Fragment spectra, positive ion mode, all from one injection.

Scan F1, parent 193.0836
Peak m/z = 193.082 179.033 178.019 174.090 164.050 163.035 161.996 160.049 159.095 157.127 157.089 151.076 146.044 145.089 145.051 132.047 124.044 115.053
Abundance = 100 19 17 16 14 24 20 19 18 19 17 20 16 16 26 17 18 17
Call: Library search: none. No confident formula. Precursor loses H2S to 159.095. RT 1.9 min.

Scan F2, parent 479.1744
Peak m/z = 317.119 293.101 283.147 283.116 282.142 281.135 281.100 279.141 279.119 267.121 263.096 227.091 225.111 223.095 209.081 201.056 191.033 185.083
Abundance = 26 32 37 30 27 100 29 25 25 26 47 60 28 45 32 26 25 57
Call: Best ion formula, uncertain: C20H31O13+. A better scan would help confirm this. RT 2.2 min.

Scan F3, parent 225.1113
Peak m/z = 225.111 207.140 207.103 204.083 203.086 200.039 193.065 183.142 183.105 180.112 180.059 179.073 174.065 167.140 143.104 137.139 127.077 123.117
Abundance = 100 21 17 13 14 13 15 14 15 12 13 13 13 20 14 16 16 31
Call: Best ion formula, uncertain: C10H18NaO4+. A better scan would help confirm this. RT 2.5 min.

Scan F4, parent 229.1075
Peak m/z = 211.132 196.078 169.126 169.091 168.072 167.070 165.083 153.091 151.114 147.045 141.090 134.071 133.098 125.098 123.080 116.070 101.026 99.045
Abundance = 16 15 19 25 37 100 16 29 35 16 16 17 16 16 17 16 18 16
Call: C11H17O5+; most likely C11H16O5 as [M+H]+. No structure assigned. Much of the strong signal is not assigned to this ion. RT 1.9 min.

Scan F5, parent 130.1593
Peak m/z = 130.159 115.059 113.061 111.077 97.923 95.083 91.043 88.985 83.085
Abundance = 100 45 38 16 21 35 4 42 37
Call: Best ion formula, uncertain: C8H20N+. RT 2.1 min.

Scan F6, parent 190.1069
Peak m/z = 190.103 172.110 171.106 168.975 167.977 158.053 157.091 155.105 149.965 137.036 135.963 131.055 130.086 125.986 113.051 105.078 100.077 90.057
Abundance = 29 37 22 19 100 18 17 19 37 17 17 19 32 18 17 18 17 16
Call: Ion formula C8H16NO4+; adduct and structure open. A better scan would help confirm this. Much of the strong signal is not assigned to this ion. RT 1.7 min.

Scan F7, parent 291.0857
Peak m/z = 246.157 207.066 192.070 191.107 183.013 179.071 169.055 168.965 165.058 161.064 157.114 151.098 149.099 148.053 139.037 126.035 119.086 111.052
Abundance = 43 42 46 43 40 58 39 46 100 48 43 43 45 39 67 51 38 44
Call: Ion formula C15H15O6+; adduct and structure open. A better scan would help confirm this. Much of the strong signal is not assigned to this ion. RT 2.0 min.

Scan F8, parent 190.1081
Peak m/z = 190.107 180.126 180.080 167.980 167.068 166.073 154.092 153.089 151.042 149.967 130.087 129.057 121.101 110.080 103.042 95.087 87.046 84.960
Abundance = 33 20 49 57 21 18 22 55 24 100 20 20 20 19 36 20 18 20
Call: Best ion formula, uncertain: C8H16NO4+. Much of the strong signal is not assigned to this ion. RT 2.3 min.

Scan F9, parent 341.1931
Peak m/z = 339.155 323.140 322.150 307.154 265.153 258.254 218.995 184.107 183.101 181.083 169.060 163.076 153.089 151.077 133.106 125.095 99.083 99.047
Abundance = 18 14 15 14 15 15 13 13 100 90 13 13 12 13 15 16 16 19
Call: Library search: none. No confident formula. RT 1.9 min.

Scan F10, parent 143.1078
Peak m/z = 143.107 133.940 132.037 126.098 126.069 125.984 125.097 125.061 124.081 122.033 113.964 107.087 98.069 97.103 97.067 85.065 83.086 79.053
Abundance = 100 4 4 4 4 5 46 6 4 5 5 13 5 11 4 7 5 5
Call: C8H15O2+; most likely C8H14O2 as [M+H]+. No structure assigned. A better scan would help confirm this. RT 1.8 min.
Assigned peaks: 143.107 C8H15O2+ (precursor) | 125.097 C8H13O+ (loss of H2O) | 85.065 C5H9O+ (loss of C3H6O) | 83.086 C6H11+ (loss of C2H4O2)
Ranked candidates for C8H14O2 [M+H]+: 25% CCCC1CCCC(=O)O1 | 11% 4,6-dimethyloxepan-2-one, CC1COC(=O)CC(C)C1 | 7% gamma-Octanolactone, CCCCC1CCC(=O)O1 | 5% 7-ethyloxepan-2-one, CCC1CCCCC(=O)O1 | 52% something else

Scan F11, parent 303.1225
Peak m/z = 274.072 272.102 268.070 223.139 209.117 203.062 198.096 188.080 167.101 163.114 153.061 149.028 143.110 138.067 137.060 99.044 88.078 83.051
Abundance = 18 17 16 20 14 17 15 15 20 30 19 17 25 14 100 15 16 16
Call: Best ion formula, uncertain: C17H19O5+. Much of the strong signal is not assigned to this ion. RT 2.6 min.

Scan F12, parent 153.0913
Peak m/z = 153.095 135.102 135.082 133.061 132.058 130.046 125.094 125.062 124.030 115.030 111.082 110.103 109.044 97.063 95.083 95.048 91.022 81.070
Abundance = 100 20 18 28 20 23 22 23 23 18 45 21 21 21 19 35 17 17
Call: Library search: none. No confident formula. Precursor loses H2O to 135.082, C2H2O to 111.082. By mass alone: 81.070 C6H9+. RT 2.0 min.

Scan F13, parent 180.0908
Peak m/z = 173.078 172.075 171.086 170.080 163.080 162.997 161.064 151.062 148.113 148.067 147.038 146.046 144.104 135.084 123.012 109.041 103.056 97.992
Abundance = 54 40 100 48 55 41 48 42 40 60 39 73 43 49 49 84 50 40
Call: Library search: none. No confident formula. RT 1.7 min.

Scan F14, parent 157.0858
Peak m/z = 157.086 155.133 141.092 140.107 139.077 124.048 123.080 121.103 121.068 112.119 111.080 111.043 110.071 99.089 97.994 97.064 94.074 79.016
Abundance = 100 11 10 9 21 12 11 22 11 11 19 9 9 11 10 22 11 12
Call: Best ion formula, uncertain: C8H13O3+. RT 2.0 min.

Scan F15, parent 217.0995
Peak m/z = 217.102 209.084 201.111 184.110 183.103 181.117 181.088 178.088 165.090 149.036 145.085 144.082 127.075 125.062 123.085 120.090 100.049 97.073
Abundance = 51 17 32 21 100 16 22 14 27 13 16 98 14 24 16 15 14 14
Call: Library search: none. No confident formula. Precursor loses C5H8 to 149.036. By mass alone: 144.082 C10H10N+. RT 2.1 min.

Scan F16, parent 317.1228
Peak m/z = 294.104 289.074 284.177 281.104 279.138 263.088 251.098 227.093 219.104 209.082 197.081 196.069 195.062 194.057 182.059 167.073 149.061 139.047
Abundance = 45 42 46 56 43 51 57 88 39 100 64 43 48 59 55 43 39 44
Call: Best ion formula, uncertain: C14H21O8+. A better scan would help confirm this. Much of the strong signal is not assigned to this ion. RT 2.2 min.

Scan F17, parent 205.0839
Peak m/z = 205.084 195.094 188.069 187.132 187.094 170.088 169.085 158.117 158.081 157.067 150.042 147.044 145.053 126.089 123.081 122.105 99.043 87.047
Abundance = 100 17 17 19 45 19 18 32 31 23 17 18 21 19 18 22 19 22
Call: Best ion formula, uncertain: C10H14NaO3+. Much of the strong signal is not assigned to this ion. RT 2.0 min.

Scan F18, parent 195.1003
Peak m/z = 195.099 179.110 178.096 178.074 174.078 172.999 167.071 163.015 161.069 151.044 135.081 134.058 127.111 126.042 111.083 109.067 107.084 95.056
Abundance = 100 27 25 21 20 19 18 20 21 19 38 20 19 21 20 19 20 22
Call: Best ion formula, uncertain: C9H16NaO3+. A better scan would help confirm this. Much of the strong signal is not assigned to this ion. RT 1.9 min.

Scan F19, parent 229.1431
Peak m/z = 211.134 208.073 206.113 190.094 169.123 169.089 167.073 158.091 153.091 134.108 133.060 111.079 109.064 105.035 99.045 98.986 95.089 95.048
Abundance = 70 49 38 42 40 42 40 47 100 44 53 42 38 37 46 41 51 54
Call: Ion formula C12H21O4+; adduct and structure open. Much of the strong signal is not assigned to this ion. RT 2.4 min.

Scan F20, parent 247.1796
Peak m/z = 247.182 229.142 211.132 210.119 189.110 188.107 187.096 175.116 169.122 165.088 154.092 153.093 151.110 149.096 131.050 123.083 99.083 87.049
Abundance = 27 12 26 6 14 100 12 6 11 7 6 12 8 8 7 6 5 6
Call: C15H23N2O+; most likely C15H22N2O as [M+H]+. No structure assigned. A better scan would help confirm this. RT 2.7 min.
Assigned peaks: 247.182 C15H23N2O+ (precursor) | 188.107 C12H14NO+ (loss of C3H9N) | 149.096 C10H13O+ (loss of C5H10N2) | 131.050 C9H7O+

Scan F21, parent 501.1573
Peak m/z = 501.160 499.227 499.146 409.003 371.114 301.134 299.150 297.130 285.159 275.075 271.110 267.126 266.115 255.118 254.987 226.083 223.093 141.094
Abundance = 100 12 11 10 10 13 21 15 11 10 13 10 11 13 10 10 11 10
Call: Best ion formula, uncertain: C20H30NaO13+. This spectrum alone may not be enough to confirm it. RT 2.0 min.

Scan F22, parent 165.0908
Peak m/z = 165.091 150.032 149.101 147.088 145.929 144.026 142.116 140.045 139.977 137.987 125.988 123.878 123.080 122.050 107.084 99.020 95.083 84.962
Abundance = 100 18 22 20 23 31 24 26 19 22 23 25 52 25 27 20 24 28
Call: Best ion formula, uncertain: C10H13O2+. Much of the strong signal is not assigned to this ion. RT 2.2 min.

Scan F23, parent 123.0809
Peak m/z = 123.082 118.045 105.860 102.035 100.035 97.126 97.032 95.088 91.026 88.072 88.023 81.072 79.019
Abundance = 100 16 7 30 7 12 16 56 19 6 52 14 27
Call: C8H11O+; most likely C8H10O as [M+H]+. No structure assigned. RT 2.1 min.

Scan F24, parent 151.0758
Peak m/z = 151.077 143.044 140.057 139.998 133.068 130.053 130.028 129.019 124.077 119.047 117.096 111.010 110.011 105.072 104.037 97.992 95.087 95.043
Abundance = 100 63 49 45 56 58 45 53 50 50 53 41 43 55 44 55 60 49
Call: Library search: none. No confident formula. RT 1.9 min.

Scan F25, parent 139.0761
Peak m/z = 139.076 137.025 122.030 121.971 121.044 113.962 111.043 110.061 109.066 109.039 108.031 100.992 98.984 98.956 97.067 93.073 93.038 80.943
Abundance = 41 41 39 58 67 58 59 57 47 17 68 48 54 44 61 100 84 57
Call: Best ion formula, uncertain: C8H11O2+. Much of the strong signal is not assigned to this ion. RT 1.7 min.

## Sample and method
Organism or sample type: Homo sapiens
Acquired on: maXis
Preparation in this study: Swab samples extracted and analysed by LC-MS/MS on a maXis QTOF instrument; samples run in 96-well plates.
Run details: material: skin of right hand
Data set: Amazon skin and environmental samples
